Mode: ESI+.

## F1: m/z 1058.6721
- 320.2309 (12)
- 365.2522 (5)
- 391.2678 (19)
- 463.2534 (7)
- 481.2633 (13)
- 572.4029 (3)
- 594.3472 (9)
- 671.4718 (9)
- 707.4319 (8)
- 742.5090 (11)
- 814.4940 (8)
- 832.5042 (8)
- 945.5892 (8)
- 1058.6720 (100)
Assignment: Ion C53H93N7NaO13+, likely [M+Na]+ of C53H93N7O13; structure open. Confidence 0.99. Eluted at 335 s.
Ranked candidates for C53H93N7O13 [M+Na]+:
- Surfactin C, CC(C)CCCCCCCCCC1CC(O)=NC(CCC(=O)O)C(O)=NC(CC(C)C)C(O)=NC(CC(C)C)C(O)=NC(C(C)C)C(O)=NC(CC(=O)O)C(O)=NC(CC(C)C)C(O)=NC(CC(C)C)C(=O)O1 (0.30)
- CC(C)CCCCCCCCCCC1OC(=O)C(CC(C)C)NC(=O)C(CC(C)C)NC(=O)C(CC(=O)O)NC(=O)C(C(C)C)NC(=O)C(CC(C)C)NC(=O)C(CC(C)C)NC(=O)C(CCC(=O)O)NC1=O (0.10)
- CCCCCCCCCCCCC1CC(=O)NC(CCC(=O)O)C(=O)NC(CC(C)C)C(=O)NC(CC(C)C)C(=O)NC(C(C)C)C(=O)NC(CC(=O)O)C(=O)NC(CC(C)C)C(=O)NC(CC(C)C)C(=O)O1 (0.10)
- CCC(C)CCCCCCCCC1CC(O)=NC(CCC(=O)O)C(O)=NC(CC(C)C)C(O)=NC(CC(C)C)C(O)=NC(C(C)C)C(O)=NC(CC(=O)O)C(O)=NC(CC(C)C)C(O)=NC(CC(C)C)C(=O)O1 (0.06)
- CCC(C)CCCCCCCCC1CC(=O)NC(CCC(=O)O)C(=O)NC(CC(C)C)C(=O)NC(CC(C)C)C(=O)NC(C(C)C)C(=O)NC(CC(=O)O)C(=O)NC(CC(C)C)C(=O)NC(C(C)CC)C(=O)O1 (0.06)
- other (0.38)
Peaks:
- 945.5892: C47H82N6NaO12+
- 1058.6720: precursor

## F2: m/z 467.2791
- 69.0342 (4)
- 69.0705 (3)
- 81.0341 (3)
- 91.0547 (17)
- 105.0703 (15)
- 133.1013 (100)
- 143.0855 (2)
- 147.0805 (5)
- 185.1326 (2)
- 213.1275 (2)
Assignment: Ion formula probably C29H39O5+. Confidence 0.54. Eluted at 334 s.
Ranked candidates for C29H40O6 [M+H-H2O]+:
- CCCc1ccc(C2OC(C(O)CO)C3OC(c4ccc(CCC)cc4)OC(CCC)C3O2)cc1 (0.23)
- other (0.77)
Peaks:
- 69.0342: C4H5O+
- 91.0547: C7H7+
- 105.0703: C8H9+
- 133.1013: C10H13+
- 147.0805: C10H11O+

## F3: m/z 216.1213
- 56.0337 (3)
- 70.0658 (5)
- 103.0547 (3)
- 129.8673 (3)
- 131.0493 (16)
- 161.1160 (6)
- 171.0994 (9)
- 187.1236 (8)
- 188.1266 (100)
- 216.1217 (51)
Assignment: Composition C13H15N2O+; not identified further. The selected precursor is its M+1 isotope peak. Eluted at 487 s.

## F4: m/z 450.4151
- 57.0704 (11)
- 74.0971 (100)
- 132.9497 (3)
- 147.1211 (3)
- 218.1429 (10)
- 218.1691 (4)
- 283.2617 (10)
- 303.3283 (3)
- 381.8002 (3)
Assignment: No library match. No formula scored well. By mass alone: 74.0971 C4H12N+, 57.0704 C4H9+. Eluted at 338 s.

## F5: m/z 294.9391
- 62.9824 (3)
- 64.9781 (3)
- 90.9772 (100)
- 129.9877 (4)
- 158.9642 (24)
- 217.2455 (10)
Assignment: Reads as inorganic or metal-containing ion. Confidence 0.80. Eluted at 406 s.

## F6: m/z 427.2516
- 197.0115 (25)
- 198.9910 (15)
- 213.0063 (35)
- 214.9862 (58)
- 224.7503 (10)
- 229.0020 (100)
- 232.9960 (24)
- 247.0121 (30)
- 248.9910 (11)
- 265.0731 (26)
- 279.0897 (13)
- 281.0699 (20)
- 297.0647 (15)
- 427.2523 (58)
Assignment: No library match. No formula scored well. Eluted at 355 s.

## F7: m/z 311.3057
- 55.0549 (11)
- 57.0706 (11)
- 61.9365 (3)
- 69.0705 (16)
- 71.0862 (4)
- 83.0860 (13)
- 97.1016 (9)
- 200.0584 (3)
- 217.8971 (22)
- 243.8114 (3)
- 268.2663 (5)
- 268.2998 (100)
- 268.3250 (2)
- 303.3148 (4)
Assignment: [M+H]+ of C19H38N2O; a weak lead is [(Z)-octadec-9-enyl]urea, CCCCCCCCC=CCCCCCCCCNC(N)=O or something close to it. Confidence 0.50. Eluted at 337 s.
Ranked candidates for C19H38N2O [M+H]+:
- [(Z)-octadec-9-enyl]urea, CCCCCCCCC=CCCCCCCCCNC(N)=O (0.50)
- other (0.50)
Peaks:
- 55.0549: C4H7+
- 57.0706: C4H9+
- 69.0705: C5H9+
- 83.0860: C6H11+
- 97.1016: C7H13+
- 268.2998: C18H38N+

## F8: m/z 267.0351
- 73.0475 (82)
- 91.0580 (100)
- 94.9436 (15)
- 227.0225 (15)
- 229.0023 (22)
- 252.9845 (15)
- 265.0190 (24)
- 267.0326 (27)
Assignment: Reads as metal adduct ion. This scan alone may not settle the call. Confidence 0.81. Eluted at 499 s.

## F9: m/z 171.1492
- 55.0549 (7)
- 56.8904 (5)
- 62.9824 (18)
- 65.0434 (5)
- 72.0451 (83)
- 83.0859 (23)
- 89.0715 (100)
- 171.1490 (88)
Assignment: Ion C9H19N2O+, likely [M+H]+ of C9H18N2O; structure open. Confidence 0.89. Eluted at 405 s.
Ranked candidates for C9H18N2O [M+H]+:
- 3-Cyclohexyl-1,1-dimethylurea, CN(C)C(=O)NC1CCCCC1 (0.14)
- other (0.86)
Peaks:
- 55.0549: C4H7+
- 72.0451: C3H6NO+
- 83.0859: C6H11+
- 89.0715: C3H9N2O+
- 171.1490: precursor

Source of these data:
Organism: Bacillus subtilis
Sample: treatment: untreated control
Project: ChemProp2-Xenobiotic Metabolism
